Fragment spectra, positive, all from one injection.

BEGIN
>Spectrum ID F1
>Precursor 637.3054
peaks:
mz=637.3061 rel_int=999 ann=C33H51O8P2+ precursor
mz=581.2437 rel_int=340 ann=C29H43O8P2+ (C4H8 lost)
mz=525.1813 rel_int=249 ann=C25H35O8P2+ (C8H16 lost)
mz=469.1183 rel_int=105 ann=C21H27O8P2+ (C12H24 lost)
mz=394.0905 rel_int=92
mz=393.0871 rel_int=593 ann=C15H23O8P2+
mz=338.0278 rel_int=86
mz=337.0243 rel_int=726
mz=239.0473 rel_int=96
mz=147.1171 rel_int=176 ann=C11H15+
END
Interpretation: Tentative composition C33H51O8P2+. This scan alone may not settle the call. It comes off at 15.8 min.

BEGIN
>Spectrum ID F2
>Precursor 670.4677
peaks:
mz=653.4393 rel_int=181 ann=C40H61O7+ (NH3 lost)
mz=519.3677 rel_int=298 ann=C31H51O6+ (C9H13NO lost)
mz=385.2940 rel_int=309 ann=C22H41O5+
mz=135.0801 rel_int=186 ann=C9H11O+
mz=129.0544 rel_int=103 ann=C6H9O3+
mz=119.0853 rel_int=999 ann=C9H11+
mz=111.0441 rel_int=89 ann=C6H7O2+
mz=107.0861 rel_int=85 ann=C8H11+
mz=95.0853 rel_int=93 ann=C7H11+
mz=85.1009 rel_int=61 ann=C6H13+
END
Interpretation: Tentative composition C40H64NO7+. It comes off at 19.3 min.
Candidates for C40H60O7 [M+NH4]+, with the chance of each: CCCCCCCCCCCCCCCC(=O)OCC(O)C1OC(c2ccc(C)c(C)c2)OC2COC(c3ccc(C)c(C)c3)OC21 (in silico), p=0.11 | CCCCCCCCCCCCCCCC(=O)OC(CO)C1OC(c2ccc(C)c(C)c2)OC2COC(c3ccc(C)c(C)c3)OC21 (in silico), p=0.03 | something else, p=0.86

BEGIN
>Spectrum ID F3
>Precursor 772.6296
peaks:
mz=754.6182 rel_int=283 ann=C44H84NO8+ (H2O lost)
mz=398.2411 rel_int=152 ann=C17H36NO9+
mz=264.2683 rel_int=999 ann=C18H34N+
mz=117.0908 rel_int=187 ann=C6H13O2+
mz=87.0437 rel_int=52 ann=C4H7O2+
END
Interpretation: Likely the lipid HexCer 38:1;O3 (C44H85NO9, [M+H]+). It comes off at 21.9 min.

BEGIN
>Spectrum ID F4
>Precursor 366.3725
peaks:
mz=366.3727 rel_int=999 ann=C24H48NO+ precursor
mz=349.3453 rel_int=160 ann=C24H45O+ (NH3 lost)
mz=135.1161 rel_int=58 ann=C10H15+
mz=121.1007 rel_int=63 ann=C9H13+
mz=111.1171 rel_int=62 ann=C8H15+
mz=97.1007 rel_int=141 ann=C7H13+
mz=95.0847 rel_int=96 ann=C7H11+
mz=83.0849 rel_int=133 ann=C6H11+
mz=81.0688 rel_int=69 ann=C6H9+
mz=69.0696 rel_int=54 ann=C5H9+
END
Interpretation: Ion C24H48NO+, likely [M+H]+ of C24H47NO; structure open. It comes off at 19.2 min.

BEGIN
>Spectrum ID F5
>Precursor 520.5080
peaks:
mz=520.5071 rel_int=286 ann=C34H66NO2+ precursor
mz=264.2682 rel_int=999 ann=C18H34N+
mz=82.0649 rel_int=36
END
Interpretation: Ion formula C34H66NO2+; adduct and structure open. This scan alone may not settle the call. It comes off at 21.5 min.

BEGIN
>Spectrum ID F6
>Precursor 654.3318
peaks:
mz=637.3056 rel_int=999 ann=C33H51O8P2+ (NH3 lost)
mz=581.2435 rel_int=412 ann=C29H43O8P2+ (C4H11N lost)
mz=525.1810 rel_int=206 ann=C25H35O8P2+ (C8H19N lost)
mz=393.0863 rel_int=319 ann=C15H23O8P2+
mz=337.0250 rel_int=307
mz=239.0472 rel_int=39
mz=147.1165 rel_int=95 ann=C11H15+
END
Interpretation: [M+NH4]+ of C33H50O8P2; best candidate, uncertain: CC(C)(C)c1ccc(OP2(=O)OCC3(CO2)COP(=O)(Oc2ccc(C(C)(C)C)cc2C(C)(C)C)OC3)c(C(C)(C)C)c1. It comes off at 15.9 min.
Candidates for C33H50O8P2 [M+NH4]+, with the chance of each: CC(C)(C)c1ccc(OP2(=O)OCC3(CO2)COP(=O)(Oc2ccc(C(C)(C)C)cc2C(C)(C)C)OC3)c(C(C)(C)C)c1, p=0.62 | something else, p=0.38

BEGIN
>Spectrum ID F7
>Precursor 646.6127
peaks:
mz=628.6002 rel_int=321 ann=C42H78NO2+ (H2O lost)
mz=264.2679 rel_int=999 ann=C18H34N+
mz=252.2681 rel_int=115 ann=C17H34N+
mz=81.0701 rel_int=37
END
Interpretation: Ion C42H80NO3+, likely [M+H]+ of C42H79NO3; structure open. Class: Sphingolipids. It comes off at 22.0 min.

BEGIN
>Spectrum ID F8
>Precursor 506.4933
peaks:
mz=506.4925 rel_int=409 ann=C33H64NO2+ precursor
mz=264.2688 rel_int=348 ann=C18H34N+
mz=250.2527 rel_int=999 ann=C17H32N+
mz=82.0645 rel_int=51 ann=C5H8N+
END
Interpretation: Tentative composition C33H64NO2+. It comes off at 20.6 min.

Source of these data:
MS platform: impact II
Run type: medium control
Time: 48 h
Medium: SCFM2
Dose: 30 uM
Extract: ethyl acetate liquid-liquid
Project: Burkholderia trimethoprim SCFM2vsLB
Tags: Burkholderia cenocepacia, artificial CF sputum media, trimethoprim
